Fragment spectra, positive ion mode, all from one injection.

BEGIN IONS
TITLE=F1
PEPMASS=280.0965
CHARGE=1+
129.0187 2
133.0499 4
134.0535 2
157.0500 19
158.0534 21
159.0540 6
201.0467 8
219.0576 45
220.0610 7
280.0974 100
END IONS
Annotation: Best ion formula, uncertain: C18H16OP+. The selected precursor is its M+1 isotope peak. Elutes at 0.0 min.

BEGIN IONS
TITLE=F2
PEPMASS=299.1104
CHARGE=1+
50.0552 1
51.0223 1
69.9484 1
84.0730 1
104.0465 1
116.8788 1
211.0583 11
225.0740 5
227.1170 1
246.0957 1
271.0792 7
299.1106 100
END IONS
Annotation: Precursor loses C2H4 to 271.0792. Fragment formulas: 271.0792 C10H16NaO7+, 211.0583 C8H12NaO5+. [M+Na]+ of C12H20O7, probably Triethyl citrate, CCOC(=O)CC(O)(CC(=O)OCC)C(=O)OCC. Likely class: Carboxylic acids and derivatives. Elutes at 0.2 min.
Chance of each structure for C12H20O7 [M+Na]+: Triethyl citrate, CCOC(=O)CC(O)(CC(=O)OCC)C(=O)OCC: 0.90; something else: 0.10

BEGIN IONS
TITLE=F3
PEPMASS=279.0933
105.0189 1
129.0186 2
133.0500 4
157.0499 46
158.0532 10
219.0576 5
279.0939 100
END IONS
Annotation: Best ion formula, uncertain: C18H16OP+. Elutes at 0.2 min.

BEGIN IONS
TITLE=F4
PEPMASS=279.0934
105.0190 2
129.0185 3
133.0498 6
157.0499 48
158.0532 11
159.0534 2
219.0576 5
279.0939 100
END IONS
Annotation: Best ion formula, uncertain: C18H16OP+. Elutes at 0.6 min.

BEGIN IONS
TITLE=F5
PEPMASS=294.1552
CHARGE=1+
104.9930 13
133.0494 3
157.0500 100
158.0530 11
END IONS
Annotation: [M+NH4]+ of C12H20O7, probably Triethyl citrate, CCOC(=O)CC(O)(CC(=O)OCC)C(=O)OCC. Likely class: Carboxylic acids and derivatives. Elutes at 1.1 min.
Chance of each structure for C12H20O7 [M+NH4]+: Triethyl citrate, CCOC(=O)CC(O)(CC(=O)OCC)C(=O)OCC: 0.86; something else: 0.14

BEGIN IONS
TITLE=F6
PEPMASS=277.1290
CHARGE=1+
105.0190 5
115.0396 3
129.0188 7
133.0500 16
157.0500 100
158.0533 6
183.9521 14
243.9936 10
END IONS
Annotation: [M+H]+ of C12H20O7; probably Triethyl citrate, CCOC(=O)CC(O)(CC(=O)OCC)C(=O)OCC or a near isomer. Elutes at 1.5 min.
Chance of each structure for C12H20O7 [M+H]+: Triethyl citrate, CCOC(=O)CC(O)(CC(=O)OCC)C(=O)OCC: 0.37; something else: 0.63

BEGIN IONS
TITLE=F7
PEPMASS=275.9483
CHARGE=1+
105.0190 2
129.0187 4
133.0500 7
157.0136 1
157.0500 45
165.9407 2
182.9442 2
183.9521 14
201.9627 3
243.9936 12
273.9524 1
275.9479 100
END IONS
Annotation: Unknown. Elutes at 1.5 min.

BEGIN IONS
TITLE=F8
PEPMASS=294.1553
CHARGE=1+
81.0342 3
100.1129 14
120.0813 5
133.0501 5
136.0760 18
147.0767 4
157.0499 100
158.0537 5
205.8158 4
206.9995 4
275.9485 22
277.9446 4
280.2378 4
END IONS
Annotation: [M+NH4]+ of C12H20O7, probably Triethyl citrate, CCOC(=O)CC(O)(CC(=O)OCC)C(=O)OCC. Elutes at 1.5 min.
Chance of each structure for C12H20O7 [M+NH4]+: Triethyl citrate, CCOC(=O)CC(O)(CC(=O)OCC)C(=O)OCC: 0.70; something else: 0.30

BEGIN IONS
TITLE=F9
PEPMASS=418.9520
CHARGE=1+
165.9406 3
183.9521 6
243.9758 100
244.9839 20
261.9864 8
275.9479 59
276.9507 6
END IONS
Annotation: Reads as inorganic or metal-containing ion. Elutes at 1.5 min.

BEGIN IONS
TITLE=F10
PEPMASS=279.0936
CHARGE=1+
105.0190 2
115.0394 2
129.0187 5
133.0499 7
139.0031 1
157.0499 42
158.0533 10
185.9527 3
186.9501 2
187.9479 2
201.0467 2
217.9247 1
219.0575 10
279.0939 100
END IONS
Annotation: Best ion formula, uncertain: C18H16OP+. Elutes at 1.5 min.

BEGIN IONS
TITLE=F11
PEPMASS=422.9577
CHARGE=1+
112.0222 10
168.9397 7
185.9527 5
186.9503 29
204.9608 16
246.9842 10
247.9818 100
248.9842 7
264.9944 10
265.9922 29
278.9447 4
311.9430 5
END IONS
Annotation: Reads as inorganic or metal-containing ion. Elutes at 1.5 min.

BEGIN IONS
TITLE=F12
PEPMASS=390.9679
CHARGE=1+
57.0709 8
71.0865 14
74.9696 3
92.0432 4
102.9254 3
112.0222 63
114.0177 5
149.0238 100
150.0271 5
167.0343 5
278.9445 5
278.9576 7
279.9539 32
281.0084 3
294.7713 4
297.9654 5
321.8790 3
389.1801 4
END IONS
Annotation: Reads as inorganic or metal-containing ion. A better scan would help confirm this. Elutes at 1.5 min.

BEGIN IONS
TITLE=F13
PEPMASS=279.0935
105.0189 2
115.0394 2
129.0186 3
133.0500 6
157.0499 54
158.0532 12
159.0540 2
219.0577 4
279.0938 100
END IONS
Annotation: Best ion formula, uncertain: C18H16OP+. Elutes at 1.9 min.

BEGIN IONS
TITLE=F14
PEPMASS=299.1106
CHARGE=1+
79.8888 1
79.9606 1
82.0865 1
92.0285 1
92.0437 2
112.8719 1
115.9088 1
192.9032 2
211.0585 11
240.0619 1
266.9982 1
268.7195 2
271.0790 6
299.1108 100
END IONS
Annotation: Precursor loses C2H4 to 271.0790. Fragments: 271.0790 C10H16NaO7+, 211.0585 C8H12NaO5+. [M+Na]+ of C12H20O7, probably Triethyl citrate, CCOC(=O)CC(O)(CC(=O)OCC)C(=O)OCC. Likely class: Carboxylic acids and derivatives. Elutes at 2.1 min.
Chance of each structure for C12H20O7 [M+Na]+: Triethyl citrate, CCOC(=O)CC(O)(CC(=O)OCC)C(=O)OCC: 0.71; something else: 0.29

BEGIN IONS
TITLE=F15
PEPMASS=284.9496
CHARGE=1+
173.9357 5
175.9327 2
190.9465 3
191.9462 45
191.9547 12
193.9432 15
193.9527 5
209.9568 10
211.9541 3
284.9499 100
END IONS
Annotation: Reads as inorganic or metal-containing ion. Elutes at 2.1 min.

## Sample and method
Organism: Homo sapiens
Acquired on: Q Exactive
Study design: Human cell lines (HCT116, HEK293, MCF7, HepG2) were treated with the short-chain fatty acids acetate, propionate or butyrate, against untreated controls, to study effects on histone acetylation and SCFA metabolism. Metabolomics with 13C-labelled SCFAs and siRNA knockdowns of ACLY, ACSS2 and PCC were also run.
Material: cultured cells
Study: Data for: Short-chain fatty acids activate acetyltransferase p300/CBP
